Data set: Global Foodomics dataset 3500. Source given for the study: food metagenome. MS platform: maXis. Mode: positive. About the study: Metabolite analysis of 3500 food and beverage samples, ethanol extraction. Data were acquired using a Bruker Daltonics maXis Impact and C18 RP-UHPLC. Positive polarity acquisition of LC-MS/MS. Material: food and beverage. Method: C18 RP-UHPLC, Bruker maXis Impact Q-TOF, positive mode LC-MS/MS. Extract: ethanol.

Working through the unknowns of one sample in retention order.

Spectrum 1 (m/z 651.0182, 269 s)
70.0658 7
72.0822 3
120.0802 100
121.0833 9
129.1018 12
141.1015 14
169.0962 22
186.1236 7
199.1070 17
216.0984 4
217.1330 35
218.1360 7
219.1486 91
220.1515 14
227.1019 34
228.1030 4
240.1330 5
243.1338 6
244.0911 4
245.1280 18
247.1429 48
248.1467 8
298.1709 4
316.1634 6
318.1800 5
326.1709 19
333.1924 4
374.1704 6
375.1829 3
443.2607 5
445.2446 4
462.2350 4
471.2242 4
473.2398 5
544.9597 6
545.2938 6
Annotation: Fragments with one fitting formula: 129.1018 C6H13N2O+, 120.0802 C8H10N+. Often a marker: 120.0802 (phenylalanine immonium); isomers are possible.

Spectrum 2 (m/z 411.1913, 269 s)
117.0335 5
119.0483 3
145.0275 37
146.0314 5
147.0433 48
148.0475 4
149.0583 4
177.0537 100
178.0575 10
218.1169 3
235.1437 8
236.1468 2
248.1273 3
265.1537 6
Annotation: Likely COc1cc(C=CC(=O)NCCCCNC(=O)C=Cc2ccc(O)cc2)ccc1O (C23H26N2O5, [M+H]+). Likely class: Cinnamic acids and derivatives. (p = 0.72).
Possible structures for C23H26N2O5 [M+H]+ (probability): COc1cc(C=CC(=O)NCCCCNC(=O)C=Cc2ccc(O)cc2)ccc1O (0.72) | Coumaroyl feruloylputrescine, COc1cc(C=CC(=O)N(CCCCN)C(=O)C=Cc2ccc(O)cc2)ccc1O (0.04) | none of these (0.24)
Fragment ions: 265.1537: C14H21N2O3+ | 235.1437: C13H19N2O2+ | 177.0537: C10H9O3+ feruloyl acylium | 149.0583: C9H9O2+ | 147.0433: C9H7O2+ coumaroyl acylium | 145.0275: C9H5O2+ | 117.0335: C8H5O+

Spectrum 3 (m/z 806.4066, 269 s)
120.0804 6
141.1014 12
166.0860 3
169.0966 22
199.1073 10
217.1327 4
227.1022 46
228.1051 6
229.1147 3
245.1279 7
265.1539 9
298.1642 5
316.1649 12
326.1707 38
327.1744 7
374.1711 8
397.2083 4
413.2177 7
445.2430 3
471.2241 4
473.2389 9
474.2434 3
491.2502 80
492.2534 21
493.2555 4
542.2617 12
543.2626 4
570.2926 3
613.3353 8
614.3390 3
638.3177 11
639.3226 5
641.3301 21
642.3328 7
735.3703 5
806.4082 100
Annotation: Likely CC(N)C(=O)N1CCCC1C(=O)NC(Cc1ccccc1)C(=O)N1CCCC1C(=O)NC(CCC(=O)O)C(=O)NC(C(=O)NC(Cc1ccccc1)C(=O)O)C(C)C or a close isomer (C41H55N7O10, [M+H]+). Likely class: Carboxylic acids and derivatives. (p = 0.74).
Possible structures for C41H55N7O10 [M+H]+ (probability): CC(N)C(=O)N1CCCC1C(=O)NC(Cc1ccccc1)C(=O)N1CCCC1C(=O)NC(CCC(=O)O)C(=O)NC(C(=O)NC(Cc1ccccc1)C(=O)O)C(C)C (0.74) | none of these (0.26)
Fragment ions: 806.4082: C41H56N7O10+ (precursor) | 735.3703: C38H51N6O9+ | 316.1649: C17H22N3O3+ | 265.1539: C14H21N2O3+ | 245.1279: C14H17N2O2+ | 217.1327: C13H17N2O+ | 199.1073: C9H15N2O3+ | 169.0966: C8H13N2O2+ | 141.1014: C7H13N2O+ | 120.0804: C8H10N+

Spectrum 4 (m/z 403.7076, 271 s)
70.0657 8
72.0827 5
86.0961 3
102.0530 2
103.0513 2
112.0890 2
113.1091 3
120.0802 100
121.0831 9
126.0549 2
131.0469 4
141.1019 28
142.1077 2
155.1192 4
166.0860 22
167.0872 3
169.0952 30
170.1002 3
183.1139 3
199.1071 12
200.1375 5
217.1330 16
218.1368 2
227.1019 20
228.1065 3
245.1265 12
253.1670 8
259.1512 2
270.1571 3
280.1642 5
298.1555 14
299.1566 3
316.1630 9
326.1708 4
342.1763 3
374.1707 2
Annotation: Fragments with one fitting formula: 141.1019 C7H13N2O+, 120.0802 C8H10N+, 70.0657 C4H8N+. Often a marker: 120.0802 (phenylalanine immonium); isomers are possible.

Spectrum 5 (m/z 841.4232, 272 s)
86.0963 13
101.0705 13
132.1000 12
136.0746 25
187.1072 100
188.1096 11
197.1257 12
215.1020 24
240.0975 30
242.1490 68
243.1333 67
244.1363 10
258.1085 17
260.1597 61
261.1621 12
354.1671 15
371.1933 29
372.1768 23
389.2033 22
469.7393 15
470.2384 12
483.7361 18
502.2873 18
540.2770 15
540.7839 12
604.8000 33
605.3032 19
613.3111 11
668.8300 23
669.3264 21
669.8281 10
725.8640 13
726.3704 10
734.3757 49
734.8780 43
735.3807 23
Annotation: Fragments with one fitting formula: 101.0705 C4H9N2O+, 86.0963 C5H12N+.

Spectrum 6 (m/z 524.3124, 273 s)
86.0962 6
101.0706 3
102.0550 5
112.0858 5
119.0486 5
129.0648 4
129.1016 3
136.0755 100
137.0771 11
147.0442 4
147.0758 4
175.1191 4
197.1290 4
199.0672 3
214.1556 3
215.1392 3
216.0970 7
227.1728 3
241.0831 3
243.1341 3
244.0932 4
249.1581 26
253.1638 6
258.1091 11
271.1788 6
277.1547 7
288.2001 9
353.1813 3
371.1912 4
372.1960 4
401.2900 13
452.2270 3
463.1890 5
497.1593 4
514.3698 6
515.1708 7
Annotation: Fragments with one fitting formula: 136.0755 C8H10NO+, 112.0858 C5H10N3+, 86.0962 C5H12N+. Often a marker: 136.0755 (tyrosine immonium); isomers are possible.

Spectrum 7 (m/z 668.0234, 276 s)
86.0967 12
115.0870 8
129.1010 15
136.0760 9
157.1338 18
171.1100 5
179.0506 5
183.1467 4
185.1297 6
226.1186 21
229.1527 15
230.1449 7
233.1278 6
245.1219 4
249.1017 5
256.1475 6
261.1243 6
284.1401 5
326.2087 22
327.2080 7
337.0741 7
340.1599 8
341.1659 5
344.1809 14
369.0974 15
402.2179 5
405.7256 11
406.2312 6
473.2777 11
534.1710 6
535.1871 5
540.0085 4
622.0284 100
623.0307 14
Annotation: Fragments with one fitting formula: 157.1338 C8H17N2O+, 136.0760 C8H10NO+, 115.0870 C5H11N2O+, 86.0967 C5H12N+.

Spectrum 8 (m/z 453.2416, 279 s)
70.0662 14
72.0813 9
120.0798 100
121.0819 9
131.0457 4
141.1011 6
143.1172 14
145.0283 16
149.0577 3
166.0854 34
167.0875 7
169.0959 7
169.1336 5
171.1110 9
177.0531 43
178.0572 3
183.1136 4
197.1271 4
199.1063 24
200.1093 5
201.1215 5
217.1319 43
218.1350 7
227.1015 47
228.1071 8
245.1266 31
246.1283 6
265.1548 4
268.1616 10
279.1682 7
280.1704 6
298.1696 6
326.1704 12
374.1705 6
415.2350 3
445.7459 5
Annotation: Fragments with one fitting formula: 120.0798 C8H10N+, 72.0813 C4H10N+. Often a marker: 120.0798 (phenylalanine immonium); isomers are possible.

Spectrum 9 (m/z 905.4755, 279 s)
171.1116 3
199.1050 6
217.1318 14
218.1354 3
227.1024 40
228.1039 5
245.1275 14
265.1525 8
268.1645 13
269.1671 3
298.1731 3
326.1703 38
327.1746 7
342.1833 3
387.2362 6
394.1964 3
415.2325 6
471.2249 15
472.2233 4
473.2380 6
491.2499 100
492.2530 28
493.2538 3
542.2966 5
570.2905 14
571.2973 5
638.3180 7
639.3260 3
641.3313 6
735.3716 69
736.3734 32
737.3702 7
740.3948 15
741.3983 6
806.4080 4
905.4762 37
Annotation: Likely CC(NC(=O)C(N)C(C)C)C(=O)N1CCCC1C(=O)NC(Cc1ccccc1)C(=O)N1CCCC1C(=O)NC(CCC(=O)O)C(=O)NC(C(=O)NC(Cc1ccccc1)C(=O)O)C(C)C or a close isomer (C46H64N8O11, [M+H]+). Likely class: Carboxylic acids and derivatives. (p = 0.78).
Possible structures for C46H64N8O11 [M+H]+ (probability): CC(NC(=O)C(N)C(C)C)C(=O)N1CCCC1C(=O)NC(Cc1ccccc1)C(=O)N1CCCC1C(=O)NC(CCC(=O)O)C(=O)NC(C(=O)NC(Cc1ccccc1)C(=O)O)C(C)C (0.78) | none of these (0.22)
Fragment ions: 905.4762: C46H65N8O11+ (precursor) | 737.3702: C39H53N4O10+ | 268.1645: C13H22N3O3+ | 265.1525: C14H21N2O3+ | 245.1275: C14H17N2O2+ | 217.1318: C13H17N2O+

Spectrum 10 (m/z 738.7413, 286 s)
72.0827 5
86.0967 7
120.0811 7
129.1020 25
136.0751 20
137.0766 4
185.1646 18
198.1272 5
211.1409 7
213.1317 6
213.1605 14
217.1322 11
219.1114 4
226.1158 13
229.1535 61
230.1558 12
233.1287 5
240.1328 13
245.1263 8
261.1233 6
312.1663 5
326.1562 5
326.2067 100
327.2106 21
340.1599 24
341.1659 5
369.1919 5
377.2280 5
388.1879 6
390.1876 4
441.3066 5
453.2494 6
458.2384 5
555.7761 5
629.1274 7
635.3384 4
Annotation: Fragments with one fitting formula: 129.1020 C6H13N2O+, 120.0811 C8H10N+, 86.0967 C5H12N+.

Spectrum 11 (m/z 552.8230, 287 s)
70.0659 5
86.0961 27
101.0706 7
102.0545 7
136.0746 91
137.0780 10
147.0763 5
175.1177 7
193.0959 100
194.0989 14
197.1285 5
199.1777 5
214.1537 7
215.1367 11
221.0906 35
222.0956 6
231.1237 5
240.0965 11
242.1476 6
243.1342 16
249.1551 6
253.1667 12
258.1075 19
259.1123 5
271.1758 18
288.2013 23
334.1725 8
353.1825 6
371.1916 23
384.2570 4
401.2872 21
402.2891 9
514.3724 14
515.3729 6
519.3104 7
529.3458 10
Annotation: Fragments with one fitting formula: 102.0545 C4H8NO2+, 101.0706 C4H9N2O+, 86.0961 C5H12N+. Often a marker: 86.0961 (leucine or isoleucine immonium); isomers are possible.

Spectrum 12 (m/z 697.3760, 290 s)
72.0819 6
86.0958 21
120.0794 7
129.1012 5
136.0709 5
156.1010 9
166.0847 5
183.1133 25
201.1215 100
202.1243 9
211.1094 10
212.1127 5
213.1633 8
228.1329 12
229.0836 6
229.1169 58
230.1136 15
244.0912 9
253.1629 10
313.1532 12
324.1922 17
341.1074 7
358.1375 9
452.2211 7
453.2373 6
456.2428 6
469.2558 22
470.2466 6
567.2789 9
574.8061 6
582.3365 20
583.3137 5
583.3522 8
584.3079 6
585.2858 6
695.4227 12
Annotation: Fragments with one fitting formula: 120.0794 C8H10N+, 86.0958 C5H12N+. Often a marker: 86.0958 (leucine or isoleucine immonium); isomers are possible.

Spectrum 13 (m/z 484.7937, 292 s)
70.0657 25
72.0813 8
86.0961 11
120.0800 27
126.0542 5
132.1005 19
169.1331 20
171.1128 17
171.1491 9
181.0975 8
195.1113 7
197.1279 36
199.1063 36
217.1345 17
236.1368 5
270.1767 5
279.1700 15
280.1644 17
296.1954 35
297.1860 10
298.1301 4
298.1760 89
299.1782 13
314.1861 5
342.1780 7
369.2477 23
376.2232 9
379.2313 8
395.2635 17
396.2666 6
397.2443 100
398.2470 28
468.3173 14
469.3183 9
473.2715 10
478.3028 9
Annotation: Fragments with one fitting formula: 171.1491 C9H19N2O+, 169.1331 C9H17N2O+, 120.0800 C8H10N+, 86.0961 C5H12N+, 72.0813 C4H10N+, 70.0657 C4H8N+. Often a marker: 120.0800 (phenylalanine immonium), 70.0657 (proline immonium); isomers are possible.

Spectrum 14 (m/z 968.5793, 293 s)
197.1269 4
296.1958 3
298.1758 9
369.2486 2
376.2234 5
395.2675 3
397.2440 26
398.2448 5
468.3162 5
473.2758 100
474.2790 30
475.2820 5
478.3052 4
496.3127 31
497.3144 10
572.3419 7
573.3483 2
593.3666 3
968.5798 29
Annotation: [M+H]+ of C49H77N9O11; a weak lead is CC(C)CC(NC(=O)C(Cc1ccccc1)NC(=O)C1CCCN1C(=O)C1CCCN1C(=O)C(NC(=O)C(NC(=O)C(NC(=O)C1CCCN1C(=O)C(N)C(C)O)C(C)C)C(C)C)C(C)C)C(=O)O or something close to it. Likely class: Polypeptides. (p = 0.51).
Possible structures for C49H77N9O11 [M+H]+ (probability): CC(C)CC(NC(=O)C(Cc1ccccc1)NC(=O)C1CCCN1C(=O)C1CCCN1C(=O)C(NC(=O)C(NC(=O)C(NC(=O)C1CCCN1C(=O)C(N)C(C)O)C(C)C)C(C)C)C(C)C)C(=O)O (0.38) | none of these (0.62)
Fragment ions: 968.5798: C49H78N9O11+ (precursor) | 197.1269: C10H17N2O2+

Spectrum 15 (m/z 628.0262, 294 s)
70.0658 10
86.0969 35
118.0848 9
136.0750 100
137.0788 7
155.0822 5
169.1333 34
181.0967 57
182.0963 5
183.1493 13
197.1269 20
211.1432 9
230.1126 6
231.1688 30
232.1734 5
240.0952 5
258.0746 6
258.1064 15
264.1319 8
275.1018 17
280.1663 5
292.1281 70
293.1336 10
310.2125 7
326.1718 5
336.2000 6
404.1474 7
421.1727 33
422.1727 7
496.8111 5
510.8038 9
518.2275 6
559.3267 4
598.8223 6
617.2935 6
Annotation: Fragments with one fitting formula: 169.1333 C9H17N2O+, 118.0848 C5H12NO2+, 86.0969 C5H12N+, 70.0658 C4H8N+. Often a marker: 86.0969 (leucine or isoleucine immonium); isomers are possible.

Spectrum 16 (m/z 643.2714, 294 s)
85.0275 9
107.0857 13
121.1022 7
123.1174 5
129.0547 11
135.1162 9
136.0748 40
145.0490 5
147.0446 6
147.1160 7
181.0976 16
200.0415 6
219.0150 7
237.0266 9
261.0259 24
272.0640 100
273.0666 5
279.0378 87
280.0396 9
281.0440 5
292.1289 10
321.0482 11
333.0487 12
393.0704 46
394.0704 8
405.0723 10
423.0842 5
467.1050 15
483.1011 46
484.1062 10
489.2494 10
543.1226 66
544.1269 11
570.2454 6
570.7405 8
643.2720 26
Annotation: Tentative composition C32H44NaO12+. Another ion of the same compound would help confirm this. Some main peaks are unassigned, so the spectrum may be mixed.
